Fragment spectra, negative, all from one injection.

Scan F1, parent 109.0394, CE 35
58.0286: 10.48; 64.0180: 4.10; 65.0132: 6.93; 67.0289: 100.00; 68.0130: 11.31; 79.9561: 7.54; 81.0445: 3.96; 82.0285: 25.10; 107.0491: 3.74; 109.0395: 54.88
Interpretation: Neutral losses: HCN to 82.0285, C2H2O to 67.0289. No confident formula. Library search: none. Elutes at 4.8 min.

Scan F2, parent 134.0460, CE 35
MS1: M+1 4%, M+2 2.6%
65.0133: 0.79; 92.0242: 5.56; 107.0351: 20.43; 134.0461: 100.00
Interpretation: Tentative composition C5H4N5-. This scan alone may not settle the call. Elutes at 4.8 min.

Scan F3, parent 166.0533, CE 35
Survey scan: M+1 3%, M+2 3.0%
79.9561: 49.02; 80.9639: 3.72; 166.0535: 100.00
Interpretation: Likely inorganic or metal-containing ion. This scan alone may not settle the call. Estimated probability 0.78. Elutes at 4.9 min.

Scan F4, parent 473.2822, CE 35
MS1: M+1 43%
84.9323: 0.79; 91.0388: 0.82; 186.8779: 0.82; 199.9400: 0.77; 205.1593: 7.01 C14H21O-; 223.0739: 1.08; 223.0841: 0.80; 378.1783: 0.79; 457.2508: 4.63 C27H38O4P-; 473.2824: 100.00 C28H42O4P- precursor
Interpretation: Tentative composition C28H42O4P-. This scan alone may not settle the call. Estimated probability 0.74. Elutes at 4.9 min.
Structure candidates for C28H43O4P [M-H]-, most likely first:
CC(C)(C)CC(C)(C)c1ccc(OP(=O)(O)Oc2ccc(C(C)(C)CC(C)(C)C)cc2)cc1 0.21
bis(4-octylphenyl) hydrogen phosphate, CCCCCCCCc1ccc(OP(=O)(O)Oc2ccc(CCCCCCCC)cc2)cc1 0.04
bis(2,3-dibutylphenyl) hydrogen phosphate, CCCCc1cccc(OP(=O)(O)Oc2cccc(CCCC)c2CCCC)c1CCCC 0.04
bis(3,5-ditert-butyl-4-hydroxyphenyl)phosphinic acid, CC(C)(C)c1cc(P(=O)(O)c2cc(C(C)(C)C)c(O)c(C(C)(C)C)c2)cc(C(C)(C)C)c1O 0.03
bis(2,4-ditert-butylphenyl) hydrogen phosphate, CC(C)(C)c1ccc(OP(=O)(O)Oc2ccc(C(C)(C)C)cc2C(C)(C)C)c(C(C)(C)C)c1 0.03
none of these 0.65

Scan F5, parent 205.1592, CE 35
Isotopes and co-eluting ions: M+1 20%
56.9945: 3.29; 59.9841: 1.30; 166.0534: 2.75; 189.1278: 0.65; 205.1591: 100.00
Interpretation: Tentative composition C14H21O-. This scan alone may not settle the call. Elutes at 5.0 min.

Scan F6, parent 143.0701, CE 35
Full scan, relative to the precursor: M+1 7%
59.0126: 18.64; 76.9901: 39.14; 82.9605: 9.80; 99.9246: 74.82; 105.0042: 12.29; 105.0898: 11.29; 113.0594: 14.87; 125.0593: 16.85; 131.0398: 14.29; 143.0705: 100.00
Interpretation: Tentative composition C7H11O3-. This scan alone may not settle the call. Elutes at 5.0 min.

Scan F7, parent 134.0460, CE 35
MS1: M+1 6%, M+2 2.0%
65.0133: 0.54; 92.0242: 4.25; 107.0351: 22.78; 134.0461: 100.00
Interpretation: Composition C5H4N5-; not identified further. This scan alone may not settle the call. Elutes at 5.0 min.

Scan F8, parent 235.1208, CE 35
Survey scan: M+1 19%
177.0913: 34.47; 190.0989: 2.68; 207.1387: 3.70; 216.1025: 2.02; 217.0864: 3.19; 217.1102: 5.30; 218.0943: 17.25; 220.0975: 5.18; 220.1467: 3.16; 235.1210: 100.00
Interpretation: Neutral losses: NH3 to 218.0943, H2O to 217.1102. Ranked ion formulas (unconfirmed): C11H15N4O2- 0.77. The first would be C11H16N4O2 as [M-H]-. Under C11H15N4O2-: main product ions: 218.0943 C11H12N3O2-, 217.1102 C11H13N4O-, 190.0989 C10H12N3O-. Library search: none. Elutes at 5.1 min.

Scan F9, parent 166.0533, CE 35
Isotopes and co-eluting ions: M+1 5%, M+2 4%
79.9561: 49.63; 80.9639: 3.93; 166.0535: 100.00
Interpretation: Likely inorganic or metal-containing ion. This scan alone may not settle the call. Estimated probability 0.78. Elutes at 5.1 min.

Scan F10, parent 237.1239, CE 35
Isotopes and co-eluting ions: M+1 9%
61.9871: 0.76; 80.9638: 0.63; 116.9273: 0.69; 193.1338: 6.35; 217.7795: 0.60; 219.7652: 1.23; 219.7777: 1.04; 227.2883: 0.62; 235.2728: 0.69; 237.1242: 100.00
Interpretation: Composition C12H17N2O3-; not identified further. This scan alone may not settle the call. Elutes at 5.1 min.

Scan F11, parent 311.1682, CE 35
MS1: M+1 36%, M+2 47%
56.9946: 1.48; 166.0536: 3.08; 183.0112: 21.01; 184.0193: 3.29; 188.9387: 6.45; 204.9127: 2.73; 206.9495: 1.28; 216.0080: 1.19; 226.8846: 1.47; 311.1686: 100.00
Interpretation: Likely formula C17H28O3S ([M-H]-, ion C17H27O3S-). Elutes at 5.1 min.

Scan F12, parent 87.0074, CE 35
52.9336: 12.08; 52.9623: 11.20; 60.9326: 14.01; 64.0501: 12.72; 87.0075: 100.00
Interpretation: Likely inorganic or metal-containing ion. Estimated probability 0.65. Elutes at 5.1 min.

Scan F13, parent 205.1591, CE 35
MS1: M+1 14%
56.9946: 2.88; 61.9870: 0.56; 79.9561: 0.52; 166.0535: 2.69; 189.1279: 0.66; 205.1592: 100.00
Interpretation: Tentative composition C14H21O-. Elutes at 5.1 min.

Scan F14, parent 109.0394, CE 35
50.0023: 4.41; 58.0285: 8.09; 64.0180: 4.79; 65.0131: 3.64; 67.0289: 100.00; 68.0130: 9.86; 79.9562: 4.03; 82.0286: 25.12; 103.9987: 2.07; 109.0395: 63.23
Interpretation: Neutral losses: HCN to 82.0286, C2H2O to 67.0289. No confident formula. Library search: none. Elutes at 5.2 min.

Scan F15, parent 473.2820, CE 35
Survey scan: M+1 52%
61.9871: 0.66; 63.9146: 0.74; 79.0717: 0.72; 87.0104: 0.69; 95.9508: 0.70; 205.1593: 6.82 C14H21O-; 457.2518: 4.10 C27H38O4P-; 473.2824: 100.00 C28H42O4P- precursor
Interpretation: Tentative composition C28H42O4P-. This scan alone may not settle the call. Estimated probability 0.72. Elutes at 5.2 min.
Structure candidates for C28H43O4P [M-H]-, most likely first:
CC(C)(C)CC(C)(C)c1ccc(OP(=O)(O)Oc2ccc(C(C)(C)CC(C)(C)C)cc2)cc1 0.20
bis(4-octylphenyl) hydrogen phosphate, CCCCCCCCc1ccc(OP(=O)(O)Oc2ccc(CCCCCCCC)cc2)cc1 0.06
bis(2,4-ditert-butylphenyl) hydrogen phosphate, CC(C)(C)c1ccc(OP(=O)(O)Oc2ccc(C(C)(C)C)cc2C(C)(C)C)c(C(C)(C)C)c1 0.05
bis(2,3-dibutylphenyl) hydrogen phosphate, CCCCc1cccc(OP(=O)(O)Oc2cccc(CCCC)c2CCCC)c1CCCC 0.03
none of these 0.66

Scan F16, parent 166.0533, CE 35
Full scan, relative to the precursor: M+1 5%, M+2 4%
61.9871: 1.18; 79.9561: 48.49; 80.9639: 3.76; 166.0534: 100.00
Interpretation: Likely inorganic or metal-containing ion. Estimated probability 0.80. Elutes at 5.3 min.

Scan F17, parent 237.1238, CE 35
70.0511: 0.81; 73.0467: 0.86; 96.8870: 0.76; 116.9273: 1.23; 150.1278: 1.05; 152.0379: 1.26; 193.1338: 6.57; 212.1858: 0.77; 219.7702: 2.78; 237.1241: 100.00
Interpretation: Composition C12H17N2O3-; not identified further. This scan alone may not settle the call. Elutes at 5.3 min.

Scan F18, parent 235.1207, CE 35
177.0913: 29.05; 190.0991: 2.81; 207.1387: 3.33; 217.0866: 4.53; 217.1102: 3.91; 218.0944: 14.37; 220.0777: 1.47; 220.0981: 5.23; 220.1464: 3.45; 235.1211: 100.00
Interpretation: Neutral losses: NH3 to 218.0944, H2O to 217.1102. Ranked ion formulas (unconfirmed): C11H15N4O2- 0.85. The first would be C11H16N4O2 as [M-H]-. Under C11H15N4O2-: peaks explained: 218.0944 C11H12N3O2-, 217.1102 C11H13N4O-, 190.0991 C10H12N3O-. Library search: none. Elutes at 5.3 min.

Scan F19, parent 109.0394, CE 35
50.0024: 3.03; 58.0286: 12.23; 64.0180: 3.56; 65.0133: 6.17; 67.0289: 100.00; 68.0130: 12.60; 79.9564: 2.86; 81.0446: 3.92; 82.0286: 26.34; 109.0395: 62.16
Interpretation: Neutral losses: HCN to 82.0286, C2H2O to 67.0289. No confident formula. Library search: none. Elutes at 5.3 min.

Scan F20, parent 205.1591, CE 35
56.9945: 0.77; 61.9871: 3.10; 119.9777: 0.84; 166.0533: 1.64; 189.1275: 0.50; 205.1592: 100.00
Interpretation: Tentative composition C14H21O-. Elutes at 5.3 min.

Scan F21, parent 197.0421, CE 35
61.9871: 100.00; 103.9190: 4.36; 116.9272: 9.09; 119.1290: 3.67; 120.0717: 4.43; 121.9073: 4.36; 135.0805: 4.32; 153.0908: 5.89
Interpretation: Likely inorganic or metal-containing ion. Estimated probability 0.80. Elutes at 5.4 min.

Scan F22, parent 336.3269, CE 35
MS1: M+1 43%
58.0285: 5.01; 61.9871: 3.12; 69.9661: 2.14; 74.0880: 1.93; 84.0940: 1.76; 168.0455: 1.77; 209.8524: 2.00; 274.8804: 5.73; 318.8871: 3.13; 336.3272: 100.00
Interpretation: Tentative composition C22H42NO-. This scan alone may not settle the call. Elutes at 5.4 min.

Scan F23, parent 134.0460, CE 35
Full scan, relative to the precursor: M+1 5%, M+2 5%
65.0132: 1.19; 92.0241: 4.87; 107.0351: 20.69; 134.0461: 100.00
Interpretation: Composition C5H4N5-; not identified further. This scan alone may not settle the call. Elutes at 5.4 min.

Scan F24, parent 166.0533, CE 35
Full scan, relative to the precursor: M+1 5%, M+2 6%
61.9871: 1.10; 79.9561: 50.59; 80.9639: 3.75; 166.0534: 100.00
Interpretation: Likely inorganic or metal-containing ion. Estimated probability 0.80. Elutes at 5.5 min.

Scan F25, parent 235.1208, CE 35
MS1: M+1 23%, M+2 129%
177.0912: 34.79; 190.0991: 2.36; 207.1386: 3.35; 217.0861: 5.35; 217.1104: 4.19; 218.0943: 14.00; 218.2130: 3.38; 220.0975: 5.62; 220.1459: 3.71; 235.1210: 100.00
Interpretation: Neutral losses: NH3 to 218.0943, H2O to 217.1104. Ranked ion formulas (unconfirmed): C11H15N4O2- 0.75. The first would be C11H16N4O2 as [M-H]-. Under C11H15N4O2-: assigned ions: 218.0943 C11H12N3O2-, 217.1104 C11H13N4O-, 190.0991 C10H12N3O-. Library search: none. Elutes at 5.5 min.

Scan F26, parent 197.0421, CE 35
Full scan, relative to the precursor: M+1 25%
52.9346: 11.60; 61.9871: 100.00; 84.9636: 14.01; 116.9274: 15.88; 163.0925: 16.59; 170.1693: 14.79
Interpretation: Likely inorganic or metal-containing ion. Estimated probability 0.65. Elutes at 5.6 min.

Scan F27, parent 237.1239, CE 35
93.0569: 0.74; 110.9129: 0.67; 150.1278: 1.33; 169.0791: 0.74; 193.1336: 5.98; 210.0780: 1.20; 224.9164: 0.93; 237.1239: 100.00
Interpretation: Tentative composition C12H17N2O3-. Elutes at 5.7 min.

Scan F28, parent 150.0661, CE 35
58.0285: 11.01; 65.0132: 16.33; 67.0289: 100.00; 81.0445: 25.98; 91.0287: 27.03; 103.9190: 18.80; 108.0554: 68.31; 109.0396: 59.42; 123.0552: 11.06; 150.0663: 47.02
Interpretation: Neutral losses: HCN to 123.0552, C2H2O to 108.0554. No confident formula. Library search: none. Elutes at 5.7 min.

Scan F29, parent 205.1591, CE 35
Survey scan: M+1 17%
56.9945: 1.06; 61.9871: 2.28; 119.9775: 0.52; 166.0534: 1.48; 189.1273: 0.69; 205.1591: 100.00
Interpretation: Tentative composition C14H21O-. Elutes at 5.7 min.

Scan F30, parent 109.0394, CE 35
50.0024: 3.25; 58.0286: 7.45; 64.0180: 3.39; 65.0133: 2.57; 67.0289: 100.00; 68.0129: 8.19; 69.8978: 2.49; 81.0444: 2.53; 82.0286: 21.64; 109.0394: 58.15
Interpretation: Neutral losses: HCN to 82.0286, C2H2O to 67.0289. No confident formula. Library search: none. Elutes at 5.7 min.

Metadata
Mass spectrometer: Q Exactive
This injection: dose: 90 nM; setting: Puget Sound seawater, 8 m depth, summer; treatment: 13C7,15N-labelled homarine; material: marine particulate matter on filter; latitude and longitude as deposited: 48.15 N, 123.01 W; time: 96 hours; method: HILIC negative mode DDA
Dataset: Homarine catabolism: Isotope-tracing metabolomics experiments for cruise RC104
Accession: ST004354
